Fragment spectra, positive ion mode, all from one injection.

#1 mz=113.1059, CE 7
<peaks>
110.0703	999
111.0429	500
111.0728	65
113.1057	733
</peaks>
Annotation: Tentative composition C6H13N2+. Possibly formed in the source. Much of the strong signal is not assigned to this ion. Retention time: 8.9 min.

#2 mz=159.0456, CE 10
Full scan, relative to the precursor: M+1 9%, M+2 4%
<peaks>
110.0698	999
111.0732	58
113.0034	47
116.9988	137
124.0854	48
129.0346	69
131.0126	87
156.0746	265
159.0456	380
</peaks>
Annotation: Precursor loses C3H6 to 116.9988. Small ions: 110.0698 C5H8N3+. Possible markers: 110.0698 (histidine immonium). No formula scored well. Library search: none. Retention time: 8.9 min.

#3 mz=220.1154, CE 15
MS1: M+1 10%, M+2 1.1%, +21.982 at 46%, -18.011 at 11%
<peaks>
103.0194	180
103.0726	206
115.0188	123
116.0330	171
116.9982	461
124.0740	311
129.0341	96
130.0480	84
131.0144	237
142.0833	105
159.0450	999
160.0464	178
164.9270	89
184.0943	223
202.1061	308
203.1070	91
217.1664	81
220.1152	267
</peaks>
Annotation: Tentative composition C9H18NO5+. Much of the strong signal is not assigned to this ion. Retention time: 8.8 min.

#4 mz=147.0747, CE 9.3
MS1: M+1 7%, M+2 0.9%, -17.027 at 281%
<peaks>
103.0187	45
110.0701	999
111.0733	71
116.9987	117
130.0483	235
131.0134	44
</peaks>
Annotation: Tentative composition C5H11N2O3+. This ion alone may not settle the call. Retention time: 8.7 min.

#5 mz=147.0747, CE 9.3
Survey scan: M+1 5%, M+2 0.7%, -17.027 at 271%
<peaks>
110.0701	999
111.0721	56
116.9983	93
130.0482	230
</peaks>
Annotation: Tentative composition C5H11N2O3+. This ion alone may not settle the call. Much of the strong signal is not assigned to this ion. Retention time: 8.9 min.

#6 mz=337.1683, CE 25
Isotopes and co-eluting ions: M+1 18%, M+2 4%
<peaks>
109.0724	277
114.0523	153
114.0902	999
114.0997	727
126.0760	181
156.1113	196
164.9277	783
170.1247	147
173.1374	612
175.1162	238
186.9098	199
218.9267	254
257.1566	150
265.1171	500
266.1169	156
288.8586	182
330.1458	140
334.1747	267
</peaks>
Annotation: Precursor loses C6H10O5 to 175.1162. Small ions: 173.1374 C7H17N4O+, 156.1113 C7H14N3O+. No formula scored well. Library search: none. Retention time: 8.9 min.

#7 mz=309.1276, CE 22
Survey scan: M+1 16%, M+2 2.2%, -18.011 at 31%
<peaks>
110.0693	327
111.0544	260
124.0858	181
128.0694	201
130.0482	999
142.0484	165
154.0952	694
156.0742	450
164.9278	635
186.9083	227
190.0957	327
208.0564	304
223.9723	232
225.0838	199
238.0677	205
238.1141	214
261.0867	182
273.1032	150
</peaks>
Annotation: Ion formula C11H21N2O8+; adduct and structure open. This scan alone may not settle the call. Retention time: 8.8 min.

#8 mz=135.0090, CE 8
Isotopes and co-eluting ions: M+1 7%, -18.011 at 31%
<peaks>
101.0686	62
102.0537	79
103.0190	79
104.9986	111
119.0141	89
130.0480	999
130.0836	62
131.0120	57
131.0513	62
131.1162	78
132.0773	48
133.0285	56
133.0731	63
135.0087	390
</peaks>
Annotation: Precursor loses CH2O to 104.9986. No formula scored well. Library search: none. Retention time: 8.8 min.

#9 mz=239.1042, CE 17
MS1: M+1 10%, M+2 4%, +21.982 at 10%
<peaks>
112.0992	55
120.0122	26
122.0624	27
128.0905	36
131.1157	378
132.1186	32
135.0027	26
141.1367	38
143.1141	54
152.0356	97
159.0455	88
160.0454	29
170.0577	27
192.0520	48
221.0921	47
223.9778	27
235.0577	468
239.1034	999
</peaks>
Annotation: Ion formula C8H19N2O4S+; adduct and structure open. Retention time: 8.9 min.

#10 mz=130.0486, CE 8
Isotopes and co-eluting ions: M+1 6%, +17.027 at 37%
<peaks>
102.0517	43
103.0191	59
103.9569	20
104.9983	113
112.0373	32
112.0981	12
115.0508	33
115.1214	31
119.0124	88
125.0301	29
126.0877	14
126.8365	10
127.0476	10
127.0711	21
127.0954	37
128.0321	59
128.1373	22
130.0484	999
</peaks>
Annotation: Tentative composition C5H8NO3+. Retention time: 8.8 min.

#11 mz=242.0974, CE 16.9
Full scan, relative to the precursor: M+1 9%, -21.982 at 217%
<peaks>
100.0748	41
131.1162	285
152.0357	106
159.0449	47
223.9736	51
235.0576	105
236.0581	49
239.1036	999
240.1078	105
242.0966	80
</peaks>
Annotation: Tentative composition C9H17NNaO5+. This ion alone may not settle the call. Much of the strong signal is not assigned to this ion. Retention time: 8.8 min.

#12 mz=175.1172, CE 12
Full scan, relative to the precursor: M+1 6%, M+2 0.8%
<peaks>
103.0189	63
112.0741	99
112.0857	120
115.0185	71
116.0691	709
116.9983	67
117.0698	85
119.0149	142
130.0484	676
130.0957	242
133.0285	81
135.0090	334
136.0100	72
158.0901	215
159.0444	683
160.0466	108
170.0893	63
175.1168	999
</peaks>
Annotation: Tentative composition C6H15N4O2+. Retention time: 8.9 min.

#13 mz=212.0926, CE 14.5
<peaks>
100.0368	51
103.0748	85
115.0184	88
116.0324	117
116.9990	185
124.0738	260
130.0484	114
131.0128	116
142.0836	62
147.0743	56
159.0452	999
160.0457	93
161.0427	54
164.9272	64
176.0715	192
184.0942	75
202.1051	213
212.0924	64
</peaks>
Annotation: Precursor loses 2 H2O to 176.0715. Small ions: 103.0748 C5H11O2+. Tentative formulas, best first: C7H18NO4S+, score 0.28. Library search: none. Retention time: 8.8 min.

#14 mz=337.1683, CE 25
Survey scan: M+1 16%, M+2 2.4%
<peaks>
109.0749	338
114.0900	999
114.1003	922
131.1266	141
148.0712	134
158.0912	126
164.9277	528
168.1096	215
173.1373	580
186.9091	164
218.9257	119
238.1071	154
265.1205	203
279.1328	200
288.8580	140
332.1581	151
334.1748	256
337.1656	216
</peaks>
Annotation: Small ions: 173.1373 C7H17N4O+, 109.0749 C6H9N2+. No formula scored well. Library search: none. Retention time: 8.7 min.

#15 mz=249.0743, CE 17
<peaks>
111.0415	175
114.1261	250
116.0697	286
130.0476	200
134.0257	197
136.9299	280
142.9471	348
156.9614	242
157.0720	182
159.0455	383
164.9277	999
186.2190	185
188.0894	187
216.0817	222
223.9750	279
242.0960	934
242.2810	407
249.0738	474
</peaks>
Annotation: Small ions: 116.0697 C5H10NO2+. No formula scored well. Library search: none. Retention time: 8.8 min.

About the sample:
Source: Homo sapiens
Instrument: Agilent 6550 QTOF
Clinical group: unexplained infertility
Method: HILIC positive mode
Material: follicular fluid
Sample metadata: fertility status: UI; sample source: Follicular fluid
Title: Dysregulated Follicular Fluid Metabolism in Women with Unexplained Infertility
